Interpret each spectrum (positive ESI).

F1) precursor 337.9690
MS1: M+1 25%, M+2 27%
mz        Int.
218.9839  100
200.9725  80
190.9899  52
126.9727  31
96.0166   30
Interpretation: Reads as inorganic or metal-containing ion. Observed at 1003 s. Energy setting: 50.

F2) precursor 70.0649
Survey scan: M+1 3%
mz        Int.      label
70.0650   100       C4H8N+ (precursor)
68.0494   1
43.0542   1         C3H7+ loss of HCN
41.0385   1         C3H5+ loss of CH3N
Interpretation: Ion formula C4H8N+; adduct and structure open. Observed at 1003 s. Energy setting: 50.

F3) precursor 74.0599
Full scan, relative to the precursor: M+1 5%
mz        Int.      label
74.0599   100       C3H8NO+ (precursor)
66.9840   6
57.0334   42        C3H5O+ loss of NH3
56.0494   86        C3H6N+ loss of H2O
53.7354   6
47.9460   6
Interpretation: Likely formula C3H7NO ([M+H]+, ion C3H8NO+). Observed at 1004 s. Energy setting: 50.
Candidates for C3H7NO [M+H]+, with the chance of each: Aminoacetone, CC(=O)CN (0.23) | Propanamide, CCC(N)=O (0.08) | 2-aminoprop-2-en-1-ol, C=C(N)CO (0.06) | N-Methylacetamide, CNC(C)=O (0.03) | none of these (0.60)

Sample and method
Instrument: Thermo Orbitrap Exploris 240
Run type: pooled QC
Sample metadata: material: Bacterial cells
Project: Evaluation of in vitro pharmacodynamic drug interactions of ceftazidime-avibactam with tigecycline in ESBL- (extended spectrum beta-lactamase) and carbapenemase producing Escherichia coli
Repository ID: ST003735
